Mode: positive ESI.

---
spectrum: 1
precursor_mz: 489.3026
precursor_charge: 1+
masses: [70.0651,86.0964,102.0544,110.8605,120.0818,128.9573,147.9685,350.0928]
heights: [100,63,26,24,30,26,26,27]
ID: Fragments with one fitting formula: 86.0964 C5H12N+, 70.0651 C4H8N+. tR 7.5 min. Collision energy 50.

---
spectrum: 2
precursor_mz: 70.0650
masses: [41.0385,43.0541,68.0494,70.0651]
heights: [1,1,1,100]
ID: The ion is C4H8N+. Possibly formed in the source. Estimated probability 0.99. tR 7.4 min. Collision energy 50.
Peak formulas, by exact mass: m/z 41.0385 C3H5+ (CH3N lost); m/z 43.0541 C3H7+ (HCN lost); m/z 70.0651 C4H8N+ precursor

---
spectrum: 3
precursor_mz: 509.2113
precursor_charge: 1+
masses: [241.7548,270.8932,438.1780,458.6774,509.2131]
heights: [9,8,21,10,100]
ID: Tentative composition C23H30N6NaO6+. A better scan would help confirm this. tR 7.5 min. Collision energy 50.

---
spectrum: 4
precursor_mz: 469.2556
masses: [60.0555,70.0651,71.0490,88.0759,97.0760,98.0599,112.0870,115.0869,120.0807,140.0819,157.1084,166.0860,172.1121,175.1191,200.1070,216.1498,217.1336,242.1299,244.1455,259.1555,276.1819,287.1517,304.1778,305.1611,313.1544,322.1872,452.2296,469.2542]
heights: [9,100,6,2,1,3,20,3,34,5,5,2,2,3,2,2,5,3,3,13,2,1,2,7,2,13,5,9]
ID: [M+H]+ of C24H32N6O4; probably Arg-Phe-Phe, NC(N)=NCCCC(N)C(=O)NC(Cc1ccccc1)C(=O)NC(Cc1ccccc1)C(=O)O or a near isomer. Likely class: Polypeptides. Estimated probability 0.71. tR 7.4 min. Collision energy 50.
Chance of each structure for C24H32N6O4 [M+H]+: Arg-Phe-Phe, NC(N)=NCCCC(N)C(=O)NC(Cc1ccccc1)C(=O)NC(Cc1ccccc1)C(=O)O 0.71; none of these 0.29
Peak formulas, by exact mass: m/z 70.0651 C4H8N+; m/z 71.0490 C4H7O+; m/z 112.0870 C5H10N3+; m/z 120.0807 C8H10N+; m/z 140.0819 C6H10N3O+; m/z 157.1084 C6H13N4O+; m/z 217.1336 C13H17N2O+; m/z 259.1555 C14H19N4O+; m/z 305.1611 C15H21N4O3+; m/z 322.1872 C15H24N5O3+; m/z 452.2296 C24H30N5O4+ (NH3 lost); m/z 469.2542 C24H33N6O4+ precursor

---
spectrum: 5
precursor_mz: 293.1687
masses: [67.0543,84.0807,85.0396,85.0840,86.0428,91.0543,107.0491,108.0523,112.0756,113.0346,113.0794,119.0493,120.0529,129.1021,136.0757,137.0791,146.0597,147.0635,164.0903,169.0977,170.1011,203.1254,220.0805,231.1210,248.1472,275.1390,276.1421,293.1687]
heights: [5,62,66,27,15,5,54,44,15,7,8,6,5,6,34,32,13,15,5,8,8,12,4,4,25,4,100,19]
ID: C15H22N3O3+; most likely C15H21N3O3 as [M+H]+. No structure assigned. Likely class: Carboxylic acids and derivatives. What was isolated is the M+1 isotope of that ion. Estimated probability 0.88. tR 7.5 min. Collision energy 50.

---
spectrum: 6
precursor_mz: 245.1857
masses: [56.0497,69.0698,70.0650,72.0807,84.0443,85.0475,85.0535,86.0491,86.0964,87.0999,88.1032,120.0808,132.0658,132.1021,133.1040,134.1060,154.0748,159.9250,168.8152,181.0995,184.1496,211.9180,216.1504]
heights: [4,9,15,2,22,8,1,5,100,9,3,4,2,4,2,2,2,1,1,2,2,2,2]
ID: [M+H]+ of C12H24N2O3; probably Leucylleucine, CC(C)CC(N)C(=O)NC(CC(C)C)C(=O)O or a near isomer. Likely class: Carboxylic acids and derivatives. Estimated probability 0.78. tR 7.4 min. Collision energy 50.
Chance of each structure for C12H24N2O3 [M+H]+: Leucylleucine, CC(C)CC(N)C(=O)NC(CC(C)C)C(=O)O 0.22; H-Leu-Ile-OH, CCC(C)C(NC(=O)C(N)CC(C)C)C(=O)O 0.11; H-Ile-Leu-OH, CCC(C)C(N)C(=O)NC(CC(C)C)C(=O)O 0.06; Isoleucylisoleucine, CCC(C)C(N)C(=O)NC(C(=O)O)C(C)CC 0.03; none of these 0.58
Peak formulas, by exact mass: m/z 69.0698 C5H9+; m/z 70.0650 C4H8N+; m/z 84.0443 C4H6NO+; m/z 86.0964 C5H12N+; m/z 132.1021 C6H14NO2+

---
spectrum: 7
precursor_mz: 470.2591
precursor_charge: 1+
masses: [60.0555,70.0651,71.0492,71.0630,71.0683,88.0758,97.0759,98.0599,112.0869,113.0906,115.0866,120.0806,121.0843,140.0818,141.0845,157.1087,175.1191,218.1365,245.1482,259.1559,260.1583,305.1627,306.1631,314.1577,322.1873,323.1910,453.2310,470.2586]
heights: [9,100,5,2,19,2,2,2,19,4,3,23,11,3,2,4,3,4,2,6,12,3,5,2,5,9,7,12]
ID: [M+H]+ of C24H32N6O4; a weak lead is Arg-Phe-Phe, NC(N)=NCCCC(N)C(=O)NC(Cc1ccccc1)C(=O)NC(Cc1ccccc1)C(=O)O or something close to it. Likely class: Polypeptides. What was isolated is the M+1 isotope of that ion. Estimated probability 0.65. tR 7.5 min. Collision energy 50.

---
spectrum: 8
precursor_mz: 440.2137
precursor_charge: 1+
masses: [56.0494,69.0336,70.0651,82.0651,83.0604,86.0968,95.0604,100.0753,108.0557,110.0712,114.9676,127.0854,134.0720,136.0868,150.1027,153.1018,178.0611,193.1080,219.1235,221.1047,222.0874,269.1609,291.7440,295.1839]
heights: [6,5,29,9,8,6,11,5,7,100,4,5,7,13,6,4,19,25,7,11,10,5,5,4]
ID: Tentative composition C19H30N5O7+. Estimated probability 0.53. tR 7.4 min. Collision energy 50.
Peak formulas, by exact mass: m/z 56.0494 C3H6N+; m/z 69.0336 C4H5O+; m/z 70.0651 C4H8N+; m/z 82.0651 C5H8N+; m/z 83.0604 C4H7N2+; m/z 86.0968 C5H12N+; m/z 95.0604 C5H7N2+; m/z 100.0753 C5H10NO+; m/z 108.0557 C5H6N3+; m/z 110.0712 C5H8N3+; m/z 134.0720 C7H8N3+; m/z 136.0868 C7H10N3+; m/z 150.1027 C8H12N3+; m/z 153.1018 C8H13N2O+; m/z 178.0611 C8H8N3O2+; m/z 193.1080 C9H13N4O+; m/z 221.1047 C12H15NO3+•; m/z 222.0874 C10H12N3O3+; m/z 269.1609 C12H21N4O3+

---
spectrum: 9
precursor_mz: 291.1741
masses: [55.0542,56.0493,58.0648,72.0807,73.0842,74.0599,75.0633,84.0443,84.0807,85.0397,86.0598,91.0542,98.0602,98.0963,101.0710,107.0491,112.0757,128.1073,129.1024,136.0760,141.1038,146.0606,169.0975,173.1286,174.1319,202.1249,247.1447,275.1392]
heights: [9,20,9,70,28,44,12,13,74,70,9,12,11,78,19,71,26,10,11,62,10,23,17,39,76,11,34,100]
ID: The ion is C12H24N3O5+. What was isolated is the M+1 isotope of that ion. Estimated probability 0.98. tR 7.5 min. Collision energy 50.

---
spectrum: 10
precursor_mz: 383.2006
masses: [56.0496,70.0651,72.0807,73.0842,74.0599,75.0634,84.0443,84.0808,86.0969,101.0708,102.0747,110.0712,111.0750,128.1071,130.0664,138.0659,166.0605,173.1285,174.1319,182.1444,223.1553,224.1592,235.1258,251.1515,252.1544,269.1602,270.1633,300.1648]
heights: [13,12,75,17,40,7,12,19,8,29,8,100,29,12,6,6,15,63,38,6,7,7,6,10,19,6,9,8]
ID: C18H28N3O6+; most likely C18H27N3O6 as [M+H]+. No structure assigned. What was isolated is the M+1 isotope of that ion. Estimated probability 0.93. tR 7.4 min. Collision energy 50.

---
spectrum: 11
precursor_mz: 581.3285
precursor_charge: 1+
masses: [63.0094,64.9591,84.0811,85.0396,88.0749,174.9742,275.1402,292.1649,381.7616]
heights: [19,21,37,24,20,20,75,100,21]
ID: Fragments with one fitting formula: 85.0396 C3H5N2O+, 84.0811 C5H10N+. tR 7.5 min. Collision energy 50.

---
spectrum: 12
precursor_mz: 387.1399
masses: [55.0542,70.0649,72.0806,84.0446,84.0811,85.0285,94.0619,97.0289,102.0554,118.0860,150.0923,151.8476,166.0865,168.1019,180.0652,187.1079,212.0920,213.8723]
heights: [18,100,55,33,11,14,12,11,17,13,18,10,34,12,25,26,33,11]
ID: Tentative composition C16H23N2O9+. A better scan would help confirm this. Estimated probability 0.81. tR 7.4 min. Collision energy 50.
Peak formulas, by exact mass: m/z 55.0542 C4H7+; m/z 70.0649 C4H8N+; m/z 72.0806 C4H10N+; m/z 84.0446 C4H6NO+; m/z 84.0811 C5H10N+; m/z 85.0285 C4H5O2+; m/z 97.0289 C5H5O2+; m/z 102.0554 C4H8NO2+; m/z 118.0860 C5H12NO2+; m/z 166.0865 C9H12NO2+; m/z 168.1019 C9H14NO2+; m/z 180.0652 C9H10NO3+; m/z 187.1079 C8H15N2O3+; m/z 212.0920 C10H14NO4+

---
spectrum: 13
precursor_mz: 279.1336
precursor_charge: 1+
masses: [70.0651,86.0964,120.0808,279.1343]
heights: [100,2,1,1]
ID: Tentative composition C14H19N2O4+. Likely class: Carboxylic acids and derivatives. Estimated probability 0.82. tR 7.4 min. Collision energy 50.
Chance of each structure for C14H18N2O4 [M+H]+: prolyltyrosine, O=C(O)C(Cc1ccc(O)cc1)NC(=O)C1CCCN1 0.44; none of these 0.56
Peak formulas, by exact mass: m/z 70.0651 C4H8N+; m/z 279.1343 C14H19N2O4+ precursor

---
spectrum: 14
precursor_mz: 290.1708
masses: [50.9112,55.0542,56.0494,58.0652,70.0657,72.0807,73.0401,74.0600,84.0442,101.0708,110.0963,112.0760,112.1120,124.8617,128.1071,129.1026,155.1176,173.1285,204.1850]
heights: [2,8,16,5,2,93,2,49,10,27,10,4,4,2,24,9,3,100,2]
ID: [M+H]+ of C12H23N3O5; a weak lead is Thr-Val-Ala, CC(NC(=O)C(NC(=O)C(N)C(C)O)C(C)C)C(=O)O or something close to it. Estimated probability 0.61. tR 7.5 min. Collision energy 50.
Chance of each structure for C12H23N3O5 [M+H]+: Thr-Val-Ala, CC(NC(=O)C(NC(=O)C(N)C(C)O)C(C)C)C(=O)O 0.61; none of these 0.39
Peak formulas, by exact mass: m/z 55.0542 C4H7+; m/z 56.0494 C3H6N+; m/z 58.0652 C3H8N+; m/z 72.0807 C4H10N+; m/z 74.0600 C3H8NO+; m/z 84.0442 C4H6NO+; m/z 101.0708 C4H9N2O+; m/z 110.0963 C7H12N+; m/z 112.0760 C6H10NO+; m/z 128.1071 C7H14NO+; m/z 129.1026 C6H13N2O+; m/z 173.1285 C8H17N2O2+

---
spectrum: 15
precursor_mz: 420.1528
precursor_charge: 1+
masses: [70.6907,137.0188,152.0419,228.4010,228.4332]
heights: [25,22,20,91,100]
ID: The ion is C18H27KN3O6+. Another ion of the same compound would help confirm this. Some main peaks are unassigned, so the spectrum may be mixed. tR 7.5 min. Collision energy 50.

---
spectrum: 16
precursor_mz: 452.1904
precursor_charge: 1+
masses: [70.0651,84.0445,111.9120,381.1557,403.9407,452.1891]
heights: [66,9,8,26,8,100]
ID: [M+K]+ of C18H31N5O6; a weak lead is CC(N)C(=O)NC(C(=O)NCC(=O)N1CCCC1C(=O)NC(C)C(=O)O)C(C)C or something close to it. Likely class: Polypeptides. Another ion of the same compound would help confirm this. Estimated probability 0.50. tR 7.5 min. Collision energy 50.
Peak formulas, by exact mass: m/z 70.0651 C4H8N+; m/z 84.0445 C4H6NO+; m/z 452.1891 C18H31KN5O6+ precursor

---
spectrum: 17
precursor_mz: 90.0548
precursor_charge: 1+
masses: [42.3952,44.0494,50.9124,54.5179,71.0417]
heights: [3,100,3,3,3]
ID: C3H8NO2+; most likely C3H7NO2 as [M+H]+. No structure assigned. Estimated probability 0.83. tR 7.5 min. Collision energy 50.
Chance of each structure for C3H7NO2 [M+H]+: Alanine, CC(N)C(=O)O 0.34; beta-Alanine, NCCC(=O)O 0.04; Sarcosine, CNCC(=O)O 0.03; none of these 0.59
Peak formulas, by exact mass: m/z 44.0494 C2H6N+ (CH2O2 lost)

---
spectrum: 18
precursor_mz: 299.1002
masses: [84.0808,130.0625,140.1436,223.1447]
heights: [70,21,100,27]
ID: [M+K]+ of C11H20N2O5; a weak lead is gamma-Glutamylleucine, CC(C)CC(NC(=O)CCC(N)C(=O)O)C(=O)O or something close to it. Likely class: Carboxylic acids and derivatives. Another ion of the same compound would help confirm this. Estimated probability 0.51. tR 7.5 min. Collision energy 50.
Peak formulas, by exact mass: m/z 84.0808 C5H10N+; m/z 140.1436 C9H18N+

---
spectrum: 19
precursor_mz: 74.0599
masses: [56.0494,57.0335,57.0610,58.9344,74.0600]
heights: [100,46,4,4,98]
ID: C3H8NO+; most likely C3H7NO as [M+H]+. No structure assigned. Estimated probability 0.85. tR 7.4 min. Collision energy 50.
Chance of each structure for C3H7NO [M+H]+: Aminoacetone, CC(=O)CN 0.29; 3-Aminopropanal, NCCC=O 0.07; 2-aminoprop-2-en-1-ol, C=C(N)CO 0.06; Propanamide, CCC(N)=O 0.05; none of these 0.53
Peak formulas, by exact mass: m/z 56.0494 C3H6N+ (H2O lost); m/z 57.0335 C3H5O+ (NH3 lost); m/z 74.0600 C3H8NO+ precursor

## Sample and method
Source: Escherichia coli
MS platform: Thermo Orbitrap Exploris 240
This injection: strain: clinical isolate; dose: 4x MIC; time: 4 h; material: culture supernatant
Data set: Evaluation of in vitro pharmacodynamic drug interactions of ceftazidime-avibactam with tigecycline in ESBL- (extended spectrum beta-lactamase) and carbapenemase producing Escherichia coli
